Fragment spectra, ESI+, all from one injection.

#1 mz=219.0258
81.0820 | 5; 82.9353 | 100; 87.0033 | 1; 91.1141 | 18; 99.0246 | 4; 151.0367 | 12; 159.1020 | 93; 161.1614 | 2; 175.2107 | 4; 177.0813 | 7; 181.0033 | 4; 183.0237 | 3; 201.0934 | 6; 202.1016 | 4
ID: Reads as inorganic or metal-containing ion. This scan alone may not settle the call. Elutes at 1.9 min.

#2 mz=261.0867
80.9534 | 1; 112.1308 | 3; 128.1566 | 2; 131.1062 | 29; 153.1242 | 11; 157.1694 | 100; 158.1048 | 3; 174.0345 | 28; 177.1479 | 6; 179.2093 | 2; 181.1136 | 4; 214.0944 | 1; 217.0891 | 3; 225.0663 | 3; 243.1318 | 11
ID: The ion is C8H18N2NaO4S+. This scan alone may not settle the call. Some main peaks are unassigned, so the spectrum may be mixed. Elutes at 1.9 min.

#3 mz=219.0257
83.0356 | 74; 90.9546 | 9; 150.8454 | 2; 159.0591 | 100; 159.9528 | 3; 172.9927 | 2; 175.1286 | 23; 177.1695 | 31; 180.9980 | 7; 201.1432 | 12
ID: Reads as inorganic or metal-containing ion. This scan alone may not settle the call. Elutes at 1.9 min.

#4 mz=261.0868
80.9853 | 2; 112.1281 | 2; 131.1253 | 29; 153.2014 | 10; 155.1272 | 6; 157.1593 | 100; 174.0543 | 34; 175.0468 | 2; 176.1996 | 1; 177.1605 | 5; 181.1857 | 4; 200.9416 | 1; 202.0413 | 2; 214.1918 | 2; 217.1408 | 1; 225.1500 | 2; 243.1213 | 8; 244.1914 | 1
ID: The ion is C8H18N2NaO4S+. This scan alone may not settle the call. Some main peaks are unassigned, so the spectrum may be mixed. Elutes at 1.9 min.

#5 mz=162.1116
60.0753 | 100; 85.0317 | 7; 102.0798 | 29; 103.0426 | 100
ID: Ion formula probably C7H16NO3+. Some main peaks are unassigned, so the spectrum may be mixed. Elutes at 1.9 min.

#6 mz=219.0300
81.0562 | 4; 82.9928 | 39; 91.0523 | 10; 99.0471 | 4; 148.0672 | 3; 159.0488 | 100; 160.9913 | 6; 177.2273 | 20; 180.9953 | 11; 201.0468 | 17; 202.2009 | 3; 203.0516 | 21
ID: Reads as inorganic or metal-containing ion. This scan alone may not settle the call. Elutes at 1.9 min.

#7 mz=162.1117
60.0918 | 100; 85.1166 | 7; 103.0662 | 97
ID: Ion formula probably C7H16NO3+. This scan alone may not settle the call. Some main peaks are unassigned, so the spectrum may be mixed. Elutes at 1.9 min.

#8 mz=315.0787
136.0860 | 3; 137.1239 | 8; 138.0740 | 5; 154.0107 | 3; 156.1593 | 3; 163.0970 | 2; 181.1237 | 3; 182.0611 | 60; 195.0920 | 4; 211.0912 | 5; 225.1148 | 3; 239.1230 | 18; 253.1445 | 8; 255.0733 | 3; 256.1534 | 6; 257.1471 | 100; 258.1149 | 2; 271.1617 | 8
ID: Ion formula probably C10H16N2NaO8+. This scan alone may not settle the call. Some main peaks are unassigned, so the spectrum may be mixed. Elutes at 1.9 min.

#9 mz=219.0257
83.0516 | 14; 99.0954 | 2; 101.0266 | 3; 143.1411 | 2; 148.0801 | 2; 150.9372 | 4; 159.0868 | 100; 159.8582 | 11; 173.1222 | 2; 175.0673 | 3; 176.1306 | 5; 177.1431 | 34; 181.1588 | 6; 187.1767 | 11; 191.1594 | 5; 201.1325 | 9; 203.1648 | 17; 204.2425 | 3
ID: Reads as inorganic or metal-containing ion. This scan alone may not settle the call. Elutes at 1.9 min.

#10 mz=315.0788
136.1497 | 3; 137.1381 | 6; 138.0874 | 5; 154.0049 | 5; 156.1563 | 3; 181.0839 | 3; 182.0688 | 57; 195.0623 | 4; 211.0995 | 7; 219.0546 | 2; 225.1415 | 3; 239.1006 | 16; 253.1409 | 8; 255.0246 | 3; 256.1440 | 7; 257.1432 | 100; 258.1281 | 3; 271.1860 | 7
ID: Ion formula probably C10H16N2NaO8+. This scan alone may not settle the call. Some main peaks are unassigned, so the spectrum may be mixed. Elutes at 1.9 min.

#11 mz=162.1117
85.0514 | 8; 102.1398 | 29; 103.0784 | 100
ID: Ion formula probably C7H16NO3+. This scan alone may not settle the call. Some main peaks are unassigned, so the spectrum may be mixed. Elutes at 1.9 min.

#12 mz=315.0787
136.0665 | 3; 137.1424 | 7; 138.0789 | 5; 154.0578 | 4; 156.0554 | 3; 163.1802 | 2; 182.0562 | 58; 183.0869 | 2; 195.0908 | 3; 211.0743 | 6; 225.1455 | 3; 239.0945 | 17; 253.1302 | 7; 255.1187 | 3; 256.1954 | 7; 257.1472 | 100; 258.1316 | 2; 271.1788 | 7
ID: Ion formula probably C10H16N2NaO8+. This scan alone may not settle the call. Some main peaks are unassigned, so the spectrum may be mixed. Elutes at 1.9 min.

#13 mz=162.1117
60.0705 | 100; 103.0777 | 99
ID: Ion formula probably C7H16NO3+. This scan alone may not settle the call. Some main peaks are unassigned, so the spectrum may be mixed. Elutes at 1.9 min.

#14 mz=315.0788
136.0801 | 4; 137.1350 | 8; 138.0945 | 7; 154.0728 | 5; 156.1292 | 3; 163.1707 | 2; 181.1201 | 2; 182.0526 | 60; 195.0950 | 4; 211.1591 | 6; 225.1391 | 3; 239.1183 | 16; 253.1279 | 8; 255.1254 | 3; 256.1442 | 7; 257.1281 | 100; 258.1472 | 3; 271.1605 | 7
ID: The ion is C10H16N2NaO8+. This scan alone may not settle the call. Some main peaks are unassigned, so the spectrum may be mixed. Elutes at 1.9 min.

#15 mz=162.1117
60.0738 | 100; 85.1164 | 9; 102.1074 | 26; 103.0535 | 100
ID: Ion formula probably C7H16NO3+. This scan alone may not settle the call. Some main peaks are unassigned, so the spectrum may be mixed. Elutes at 1.9 min.

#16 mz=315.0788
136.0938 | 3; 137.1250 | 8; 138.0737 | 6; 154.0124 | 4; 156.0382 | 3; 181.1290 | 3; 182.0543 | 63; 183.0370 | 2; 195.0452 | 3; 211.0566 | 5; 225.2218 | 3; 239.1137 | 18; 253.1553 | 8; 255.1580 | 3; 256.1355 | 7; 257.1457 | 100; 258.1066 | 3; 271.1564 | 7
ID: Ion formula probably C10H16N2NaO8+. This scan alone may not settle the call. Some main peaks are unassigned, so the spectrum may be mixed. Elutes at 1.9 min.

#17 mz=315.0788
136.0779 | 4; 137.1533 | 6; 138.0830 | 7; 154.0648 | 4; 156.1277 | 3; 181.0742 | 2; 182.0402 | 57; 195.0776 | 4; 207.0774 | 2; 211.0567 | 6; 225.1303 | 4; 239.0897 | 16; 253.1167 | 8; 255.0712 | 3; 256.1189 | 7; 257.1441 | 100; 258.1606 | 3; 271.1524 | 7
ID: Ion formula probably C10H16N2NaO8+. This scan alone may not settle the call. Some main peaks are unassigned, so the spectrum may be mixed. Elutes at 2.0 min.

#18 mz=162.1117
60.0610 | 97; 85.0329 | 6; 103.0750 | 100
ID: Ion formula probably C7H16NO3+. Elutes at 2.0 min.
Peak formulas, by exact mass: 103.0750: C5H11O2+ (loss of C2H5NO)

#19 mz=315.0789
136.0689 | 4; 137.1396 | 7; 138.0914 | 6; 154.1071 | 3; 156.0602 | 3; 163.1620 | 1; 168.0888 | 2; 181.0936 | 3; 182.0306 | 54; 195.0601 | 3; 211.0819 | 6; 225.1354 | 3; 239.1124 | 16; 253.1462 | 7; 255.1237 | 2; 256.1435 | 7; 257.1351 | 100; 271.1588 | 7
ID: Ion formula probably C10H16N2NaO8+. This scan alone may not settle the call. Some main peaks are unassigned, so the spectrum may be mixed. Elutes at 2.0 min.

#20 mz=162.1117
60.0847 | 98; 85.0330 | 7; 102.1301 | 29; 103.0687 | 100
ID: Ion formula probably C7H16NO3+. This scan alone may not settle the call. Some main peaks are unassigned, so the spectrum may be mixed. Elutes at 2.0 min.

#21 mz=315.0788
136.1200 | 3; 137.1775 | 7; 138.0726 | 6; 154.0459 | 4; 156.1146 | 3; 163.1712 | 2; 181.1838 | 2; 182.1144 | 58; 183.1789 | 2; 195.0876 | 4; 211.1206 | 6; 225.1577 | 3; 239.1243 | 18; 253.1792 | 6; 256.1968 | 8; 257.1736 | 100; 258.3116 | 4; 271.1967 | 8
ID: Ion formula probably C10H16N2NaO8+. This scan alone may not settle the call. Some main peaks are unassigned, so the spectrum may be mixed. Elutes at 2.0 min.

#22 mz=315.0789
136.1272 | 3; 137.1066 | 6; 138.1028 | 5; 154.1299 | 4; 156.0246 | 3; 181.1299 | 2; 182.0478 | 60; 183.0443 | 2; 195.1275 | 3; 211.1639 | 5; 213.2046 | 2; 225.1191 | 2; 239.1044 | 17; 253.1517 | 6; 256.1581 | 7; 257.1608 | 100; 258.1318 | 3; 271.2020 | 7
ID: The ion is C10H16N2NaO8+. This scan alone may not settle the call. Some main peaks are unassigned, so the spectrum may be mixed. Elutes at 2.0 min.

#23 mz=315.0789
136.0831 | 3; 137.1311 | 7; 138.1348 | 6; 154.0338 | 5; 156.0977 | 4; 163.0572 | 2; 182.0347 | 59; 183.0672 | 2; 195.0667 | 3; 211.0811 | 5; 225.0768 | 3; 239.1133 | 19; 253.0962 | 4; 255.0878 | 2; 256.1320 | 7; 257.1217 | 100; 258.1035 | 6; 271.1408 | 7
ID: Ion formula probably C10H16N2NaO8+. This scan alone may not settle the call. Some main peaks are unassigned, so the spectrum may be mixed. Elutes at 2.0 min.

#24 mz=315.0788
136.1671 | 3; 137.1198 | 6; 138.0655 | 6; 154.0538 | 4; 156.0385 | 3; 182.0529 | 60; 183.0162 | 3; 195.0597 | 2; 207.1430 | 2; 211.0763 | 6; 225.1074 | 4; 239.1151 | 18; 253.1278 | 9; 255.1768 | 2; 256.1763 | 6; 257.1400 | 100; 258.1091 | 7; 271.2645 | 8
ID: The ion is C10H16N2NaO8+. This scan alone may not settle the call. Some main peaks are unassigned, so the spectrum may be mixed. Elutes at 2.0 min.

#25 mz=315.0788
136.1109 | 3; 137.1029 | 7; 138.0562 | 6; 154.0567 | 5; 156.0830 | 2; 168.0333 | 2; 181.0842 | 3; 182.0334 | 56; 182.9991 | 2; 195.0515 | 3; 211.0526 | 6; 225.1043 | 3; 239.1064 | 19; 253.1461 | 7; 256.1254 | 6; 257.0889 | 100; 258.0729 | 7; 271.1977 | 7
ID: [M+Na]+ of C10H16N2O8, probably EDTA, O=C(O)CN(CCN(CC(=O)O)CC(=O)O)CC(=O)O. This scan alone may not settle the call. Elutes at 2.0 min.
Candidates for C10H16N2O8 [M+Na]+, with the chance of each: EDTA, O=C(O)CN(CCN(CC(=O)O)CC(=O)O)CC(=O)O 0.82 | none of these 0.18
Peak formulas, by exact mass: 138.0562: C7H8NO2+ (loss of C3H8NNaO6)

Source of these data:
Sample origin: Homo sapiens
Instrument: LTQ Orbitrap Velos (Thermo Scientific)
Sample metadata: material: maternal plasma
Title: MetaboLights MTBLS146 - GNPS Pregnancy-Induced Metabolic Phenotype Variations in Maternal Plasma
Tags: Homo sapiens
